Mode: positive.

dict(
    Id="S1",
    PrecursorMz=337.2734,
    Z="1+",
    peak_list={55.055: (16, "C4H7+"), 67.055: (44, "C5H7+"), 69.071: (24, "C5H9+"), 81.071: (63, "C6H9+"), 83.086: (18, "C6H11+"), 93.070: (22, "C7H9+"), 95.086: (53, "C7H11+"), 97.102: (11, "C7H13+"), 107.086: (17, "C8H11+"), 109.102: (31, "C8H13+"), 119.086: (16, "C9H11+"), 133.102: (13, "C10H13+"), 135.117: (15, "C10H15+"), 337.274: (100, "C21H37O3+ precursor")}
)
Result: Tentatively the lipid MG 18:2 (C21H38O4, [M+H-H2O]+). Estimated probability 0.58. Retention 5.1 min.

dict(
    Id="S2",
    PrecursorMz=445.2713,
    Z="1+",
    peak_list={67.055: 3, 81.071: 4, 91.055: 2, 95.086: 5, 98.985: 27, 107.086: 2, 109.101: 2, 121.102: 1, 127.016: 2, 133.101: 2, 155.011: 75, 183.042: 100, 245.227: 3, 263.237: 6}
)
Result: Candidate ion formulas, none certain: C23H42O6P+ (100% of fragment height). The first would be C23H41O6P as [M+H]+. Assuming C23H42O6P+: fragment formulas: 263.237 C18H31O+, 183.042 C5H12O5P+, 155.011 C3H8O5P+, 98.985 H4O4P+, 95.086 C7H11+, 81.071 C6H9+. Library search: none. Retention 5.8 min.

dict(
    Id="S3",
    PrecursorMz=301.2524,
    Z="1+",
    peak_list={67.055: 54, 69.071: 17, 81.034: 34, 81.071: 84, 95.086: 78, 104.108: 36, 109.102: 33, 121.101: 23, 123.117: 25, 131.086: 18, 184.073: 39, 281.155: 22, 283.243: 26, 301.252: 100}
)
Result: Precursor loses H2O to 283.243. By mass alone: 131.086 C10H11+, 123.117 C9H15+, 121.101 C9H13+, 109.102 C8H13+, 95.086 C7H11+, 81.071 C6H9+, 81.034 C5H5O+, 69.071 C5H9+, 67.055 C5H7+. Formula: undetermined. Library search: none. Retention 5.3 min.

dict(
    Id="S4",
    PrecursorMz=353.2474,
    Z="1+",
    peak_list={67.055: (26, "C5H7+"), 81.071: (34, "C6H9+"), 93.070: (14, "C7H9+"), 95.086: (29, "C7H11+"), 107.086: (15, "C8H11+"), 109.102: (15, "C8H13+"), 119.086: (13, "C9H11+"), 121.102: (13, "C9H13+"), 145.101: (13, "C11H13+"), 147.117: (12, "C11H15+"), 211.148: (13, "C16H19+"), 261.222: (14, "C18H29O+ loss of C6H4O"), 335.235: 33, 353.247: (100, "C24H33O2+ precursor")}
)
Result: Tentative composition C24H33O2+. Estimated probability 0.78. Retention 4.8 min.

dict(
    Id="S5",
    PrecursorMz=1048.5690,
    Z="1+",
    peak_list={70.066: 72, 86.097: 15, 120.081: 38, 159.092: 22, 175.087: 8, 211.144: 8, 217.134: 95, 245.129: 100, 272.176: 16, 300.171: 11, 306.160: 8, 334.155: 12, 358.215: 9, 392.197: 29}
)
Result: By mass alone: 159.092 C10H11N2+, 120.081 C8H10N+, 86.097 C5H12N+, 70.066 C4H8N+. Formula: undetermined. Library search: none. Retention 5.9 min.

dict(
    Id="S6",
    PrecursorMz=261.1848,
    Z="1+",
    peak_list={81.070: (51, "C6H9+"), 93.070: (55, "C7H9+"), 95.086: (52, "C7H11+"), 107.086: (50, "C8H11+"), 109.102: (31, "C8H13+"), 121.101: (56, "C9H13+"), 133.101: (39, "C10H13+"), 135.117: (48, "C10H15+"), 149.133: (44, "C11H17+"), 159.117: (28, "C12H15+"), 163.148: (39, "C12H19+ loss of C5H6O2"), 201.165: (34, "C15H21+ loss of C2H4O2"), 243.211: 76, 261.185: (100, "C17H25O2+ precursor")}
)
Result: Ion formula C17H25O2+; adduct and structure open. May be an in-source fragment. Estimated probability 1.00. Retention 5.0 min.

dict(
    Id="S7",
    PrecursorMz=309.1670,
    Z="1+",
    peak_list={52.897: 6, 67.000: 5, 83.086: (24, "C6H11+"), 126.092: (43, "C7H12NO+"), 147.044: (52, "C9H7O2+"), 155.839: 7, 166.087: (24, "C9H12NO2+"), 225.092: 7, 291.171: 23, 291.200: 10, 309.167: (100, "C12H25N2O7+ precursor")}
)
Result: Tentative composition C12H25N2O7+. May be an in-source fragment. Estimated probability 0.51. Retention 3.8 min.

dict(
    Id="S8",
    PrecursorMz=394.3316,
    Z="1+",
    peak_list={57.073: 6, 81.071: (7, "C6H9+"), 86.097: (100, "C5H12N+"), 132.102: (80, "C6H14NO2+"), 269.254: 8, 286.710: 7, 294.784: 7, 334.171: 12}
)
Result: Tentatively the lipid FA 18:2 amide of leucine (C24H43NO3, [M+H]+). Estimated probability 0.51. Retention 6.5 min.

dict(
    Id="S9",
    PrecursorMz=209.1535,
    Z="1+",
    peak_list={81.071: (30, "C6H9+"), 93.070: (20, "C7H9+"), 95.086: (77, "C7H11+"), 107.086: (32, "C8H11+"), 109.101: (16, "C8H13+"), 117.960: 100, 135.970: 31, 147.117: (12, "C11H15+ loss of C2H6O2"), 149.133: (60, "C11H17+ loss of C2H4O2"), 150.067: 34, 173.133: (18, "C13H17+ loss of 2 H2O"), 185.997: 14, 191.143: (31, "C13H19O+ loss of H2O"), 209.154: (31, "C13H21O2+ precursor")}
)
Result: Ion formula C13H21O2+; adduct and structure open. Estimated probability 0.99. Retention 5.7 min.

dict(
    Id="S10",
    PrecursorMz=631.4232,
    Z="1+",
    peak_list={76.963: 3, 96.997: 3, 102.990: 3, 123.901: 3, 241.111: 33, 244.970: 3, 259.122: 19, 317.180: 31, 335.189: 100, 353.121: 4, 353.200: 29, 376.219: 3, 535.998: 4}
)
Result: Candidate ion formulas, none certain: C36H60N2O5P+ (76% of fragment height). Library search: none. Retention 5.2 min.

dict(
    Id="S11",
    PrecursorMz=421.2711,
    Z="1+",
    peak_list={57.071: (5, "C4H9+"), 71.086: 3, 81.071: 3, 83.086: 2, 98.985: (29, "H4O4P+"), 155.011: (76, "C3H8O5P+"), 183.042: (100, "C5H12O5P+"), 239.267: 2, 259.246: 3, 265.785: 2}
)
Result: Tentative composition C21H42O6P+. Estimated probability 0.58. Retention 6.0 min.

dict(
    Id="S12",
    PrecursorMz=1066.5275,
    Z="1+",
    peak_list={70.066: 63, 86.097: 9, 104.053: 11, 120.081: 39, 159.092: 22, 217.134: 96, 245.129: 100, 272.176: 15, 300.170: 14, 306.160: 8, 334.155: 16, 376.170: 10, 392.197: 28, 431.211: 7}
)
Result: By mass alone: 159.092 C10H11N2+, 120.081 C8H10N+, 86.097 C5H12N+, 70.066 C4H8N+. Formula: undetermined. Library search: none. Retention 5.7 min.

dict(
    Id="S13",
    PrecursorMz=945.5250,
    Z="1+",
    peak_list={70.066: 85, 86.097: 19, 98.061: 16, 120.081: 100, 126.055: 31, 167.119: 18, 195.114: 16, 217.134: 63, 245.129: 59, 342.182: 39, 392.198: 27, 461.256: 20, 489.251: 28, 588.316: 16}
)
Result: By mass alone: 167.119 C9H15N2O+, 120.081 C8H10N+, 98.061 C5H8NO+, 86.097 C5H12N+, 70.066 C4H8N+. Formula: undetermined. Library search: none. Retention 5.5 min.

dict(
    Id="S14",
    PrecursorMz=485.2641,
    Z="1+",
    peak_list={69.071: (4, "C5H9+"), 81.071: (5, "C6H9+"), 95.086: (4, "C7H11+"), 148.997: (38, "C2H7NaO4P+"), 195.152: 4, 223.034: 5, 337.275: (11, "C21H37O3+"), 377.267: (5, "C21H38NaO4+"), 397.365: 5, 401.902: 4, 439.225: (4, "C21H37NaO6P+ loss of C2H6O"), 485.265: (100, "C23H43NaO7P+ precursor")}
)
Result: [M+Na]+ of C23H43O7P; a weak lead is CCCCCC=CCC=CCCCCCCCC(=O)OCC(O)COP(=O)(O)OCC or something close to it. Class: Glycerophospholipids. Estimated probability 0.52. Retention 5.8 min.
Candidates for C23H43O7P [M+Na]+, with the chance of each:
CCCCCC=CCC=CCCCCCCCC(=O)OCC(O)COP(=O)(O)OCC: 0.36
CCCCCC=CCC=CCCCCCCCC(=O)OCC(O)COP(=O)(OC)OC (in silico): 0.09
not listed: 0.55

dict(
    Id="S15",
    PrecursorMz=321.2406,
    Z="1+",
    peak_list={55.055: (27, "C4H7+"), 67.055: (78, "C5H7+"), 69.071: (49, "C5H9+"), 79.055: (35, "C6H7+"), 81.071: (95, "C6H9+"), 83.086: (26, "C6H11+"), 87.045: (54, "C4H7O2+"), 93.071: (48, "C7H9+"), 95.086: (100, "C7H11+"), 107.086: (31, "C8H11+"), 109.102: (36, "C8H13+"), 113.060: (52, "C6H9O2+"), 121.102: (38, "C9H13+"), 321.241: (45, "C18H34NaO3+ precursor")}
)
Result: Tentative composition C18H34NaO3+. Estimated probability 0.78. Retention 6.1 min.

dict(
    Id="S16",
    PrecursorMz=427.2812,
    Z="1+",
    peak_list={69.980: 3, 98.891: 4, 115.037: (21, "C3H8NaO3+"), 149.097: (13, "C10H13O+"), 319.874: 4, 427.284: (100, "C25H40NaO4+ precursor")}
)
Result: [M+Na]+ of C25H40O4; probably methyl (3alpha)-3-hydroxy-12-oxocholan-24-oate, COC(=O)CCC(C)C1CCC2C3CCC4CC(O)CCC4(C)C3CC(=O)C12C or a near isomer. Class: Steroids and steroid derivatives. This ion alone may not settle the call. Estimated probability 0.84. Retention 5.4 min.

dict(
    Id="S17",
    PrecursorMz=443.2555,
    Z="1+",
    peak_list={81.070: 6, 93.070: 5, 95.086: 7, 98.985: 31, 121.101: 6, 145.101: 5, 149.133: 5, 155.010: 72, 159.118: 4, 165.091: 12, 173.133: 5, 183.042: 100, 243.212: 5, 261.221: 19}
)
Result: Candidate ion formulas, none certain: C23H40O6P+ (98% of fragment height). The first would be C23H39O6P as [M+H]+. Assuming C23H40O6P+: assigned ions: 261.221 C18H29O+, 243.212 C18H27+, 183.042 C5H12O5P+, 173.133 C13H17+, 165.091 C10H13O2+, 159.118 C12H15+, 155.010 C3H8O5P+, 149.133 C11H17+, 145.101 C11H13+, 121.101 C9H13+, 98.985 H4O4P+, 95.086 C7H11+, 93.070 C7H9+, 81.070 C6H9+. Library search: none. Retention 5.4 min.

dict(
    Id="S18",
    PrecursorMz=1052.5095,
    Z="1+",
    peak_list={70.066: (72, "C4H8N+"), 104.053: (15, "C4H10NS+"), 120.081: (38, "C8H10N+"), 159.092: (25, "C10H11N2+"), 175.087: (8, "C10H11N2O+"), 203.121: (8, "C9H19N2OS+"), 217.134: (100, "C13H17N2O+"), 231.116: 10, 245.129: 87, 258.159: (13, "C13H18N6+•"), 286.155: 15, 334.155: 12, 376.170: 11, 392.197: 24}
)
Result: C55H74N9O8S2+; most likely C55H73N9O8S2 as [M+H]+. No structure assigned. Estimated probability 0.86. Retention 5.6 min.
Candidates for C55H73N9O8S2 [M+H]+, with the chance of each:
CCC(C)C1NC(=O)C(CCSC)NC(=O)C(C(C)C)NC(=O)C(Cc2c[nH]c3ccccc23)NC(=O)C(Cc2ccccc2)NC(=O)C(Cc2ccccc2)NC(=O)C2CCCN2C(=O)C(CCSC)NC1=O (in silico): 0.13
CSCCC1N=C(O)C(CC(C)C)N=C(O)C(CCSC)N=C(O)C(C(C)C)N=C(O)C(Cc2c[nH]c3ccccc23)N=C(O)C(Cc2ccccc2)N=C(O)C(Cc2ccccc2)N=C(O)C2CCCN2C1=O: 0.04
not listed: 0.83

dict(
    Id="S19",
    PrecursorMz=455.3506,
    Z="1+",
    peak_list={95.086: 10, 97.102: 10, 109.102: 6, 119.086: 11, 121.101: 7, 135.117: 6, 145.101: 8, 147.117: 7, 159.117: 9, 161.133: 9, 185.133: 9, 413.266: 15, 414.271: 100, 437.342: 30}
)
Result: Tentative composition C30H47O3+. Retention 4.7 min.

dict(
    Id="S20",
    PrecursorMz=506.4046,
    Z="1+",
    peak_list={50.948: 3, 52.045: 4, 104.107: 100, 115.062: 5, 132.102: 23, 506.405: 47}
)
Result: By mass alone: 132.102 C6H14NO2+, 104.107 C5H14NO+. Candidate ion formulas, none certain: C27H56NO7+ (71% of fragment height). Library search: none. Retention 5.3 min.

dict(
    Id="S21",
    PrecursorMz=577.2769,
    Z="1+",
    peak_list={81.071: (34, "C6H9+"), 93.070: (22, "C7H9+"), 95.086: (30, "C7H11+"), 98.985: (38, "H4O4P+"), 107.086: (24, "C8H11+"), 121.102: (24, "C9H13+"), 130.066: 20, 135.117: (18, "C10H15+"), 149.133: (26, "C11H17+"), 155.011: (100, "C3H8O5P+"), 163.148: (18, "C12H19+"), 243.211: (37, "C18H27+"), 261.222: (59, "C18H29O+"), 335.258: (65, "C21H35O3+")}
)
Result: Tentative composition C27H46O11P+. Estimated probability 0.78. Retention 4.7 min.

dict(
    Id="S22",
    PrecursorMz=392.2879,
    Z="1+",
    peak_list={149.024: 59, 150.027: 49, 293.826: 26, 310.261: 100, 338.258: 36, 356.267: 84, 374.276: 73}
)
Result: Ion formula C24H39O4+; adduct and structure open. What was isolated is the M+1 isotope of that ion. Retention 4.8 min.

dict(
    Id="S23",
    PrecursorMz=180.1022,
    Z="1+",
    peak_list={68.077: 2, 75.075: 2, 98.088: 2, 116.003: 2, 120.081: (10, "C8H10N+ loss of C2H4O2"), 121.089: (5, "C8H11N+•"), 123.862: 2, 127.156: 2, 134.096: (3, "C9H12N+ loss of CH2O2"), 136.113: (2, "C9H14N+ loss of CO2"), 138.092: (10, "C8H12NO+ loss of C2H2O"), 155.974: 2, 162.090: 4, 180.102: (100, "C10H14NO2+ precursor")}
)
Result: Tentative composition C10H14NO2+. May be an in-source fragment. Estimated probability 0.76. Retention 4.1 min.

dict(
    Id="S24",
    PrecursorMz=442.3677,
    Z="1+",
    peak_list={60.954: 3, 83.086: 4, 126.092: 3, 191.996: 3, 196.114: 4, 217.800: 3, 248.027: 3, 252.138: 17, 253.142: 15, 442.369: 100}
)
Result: By mass alone: 126.092 C7H12NO+, 83.086 C6H11+. Formula: undetermined. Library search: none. Retention 4.1 min.

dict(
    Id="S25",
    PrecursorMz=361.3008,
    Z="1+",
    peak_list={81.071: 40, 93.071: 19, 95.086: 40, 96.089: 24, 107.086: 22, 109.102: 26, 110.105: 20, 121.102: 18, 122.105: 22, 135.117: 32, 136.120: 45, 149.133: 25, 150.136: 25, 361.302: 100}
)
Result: By mass alone: 149.133 C11H17+, 135.117 C10H15+, 121.102 C9H13+, 109.102 C8H13+, 107.086 C8H11+, 95.086 C7H11+, 93.071 C7H9+, 81.071 C6H9+. Formula: undetermined. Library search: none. Retention 5.6 min.

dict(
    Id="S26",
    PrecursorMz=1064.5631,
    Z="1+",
    peak_list={56.050: (15, "C3H6N+"), 70.066: (68, "C4H8N+"), 86.097: (24, "C5H12N+"), 120.081: (36, "C8H10N+"), 159.092: (38, "C10H11N2+"), 169.135: (12, "C9H17N2O+"), 180.103: 25, 217.134: (100, "C13H17N2O+"), 233.132: (22, "C10H21N2O2S+"), 245.128: (97, "C14H17N2O2+"), 261.126: 36, 334.155: 14, 374.212: 20, 392.196: 30}
)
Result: [M+H]+ of C57H77N9O9S; a weak lead is CCC(C)C1NC(=O)C(Cc2c[nH]c3ccccc23)NC(=O)C(Cc2ccccc2)NC(=O)C(Cc2ccccc2)NC(=O)C2CCCN2C(=O)C(CC(C)C)NC(=O)C(CC(C)C)NC(=O)C(CC[S+](C)[O-])NC1=O or something close to it. Class: Carboxylic acids and derivatives. Estimated probability 0.50. Retention 5.2 min.
Candidates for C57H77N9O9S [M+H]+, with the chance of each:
CCC(C)C1NC(=O)C(Cc2c[nH]c3ccccc23)NC(=O)C(Cc2ccccc2)NC(=O)C(Cc2ccccc2)NC(=O)C2CCCN2C(=O)C(CC(C)C)NC(=O)C(CC(C)C)NC(=O)C(CC[S+](C)[O-])NC1=O: 0.16
Cyclolinopeptide D, CCC(C)C1NC(=O)C(Cc2c[nH]c3ccccc23)NC(=O)C(Cc2ccccc2)NC(=O)C(Cc2ccccc2)NC(=O)C2CCCN2C(=O)C(C(C)CC)NC(=O)C(C(C)CC)NC(=O)C(CC[S+](C)[O-])NC1=O: 0.10
CCC(C)C1NC(=O)C(CCSC)NC(=O)C(Cc2ccccc2)NC(=O)C2CCCN2C(=O)C(Cc2ccc(O)cc2)NC(=O)C(Cc2c[nH]c3ccccc23)NC(=O)C(CC(C)C)N(C)C(=O)C(C(C)C)NC1=O (in silico): 0.03
not listed: 0.71

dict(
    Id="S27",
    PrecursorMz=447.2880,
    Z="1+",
    peak_list={67.055: 3, 69.071: 3, 81.071: (5, "C6H9+"), 83.086: 2, 93.071: 3, 95.086: 3, 98.985: 31, 107.086: 3, 109.102: 3, 121.102: 2, 135.117: 3, 155.011: 73, 183.042: (100, "C10H8NaO2+"), 429.338: 3}
)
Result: Tentative composition C28H40NaO3+. This ion alone may not settle the call. Estimated probability 0.67. Retention 6.2 min.

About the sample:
Organism: Homo sapiens
Mass spectrometer: Q Exactive
Study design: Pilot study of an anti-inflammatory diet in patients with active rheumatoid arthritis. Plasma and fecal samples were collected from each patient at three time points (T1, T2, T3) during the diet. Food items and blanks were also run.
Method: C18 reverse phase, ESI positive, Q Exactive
Treatment: anti-inflammatory diet
Time: visit T3
Material: feces
Extract: methanol-water (1:1)
Clinical group: rheumatoid arthritis
Study: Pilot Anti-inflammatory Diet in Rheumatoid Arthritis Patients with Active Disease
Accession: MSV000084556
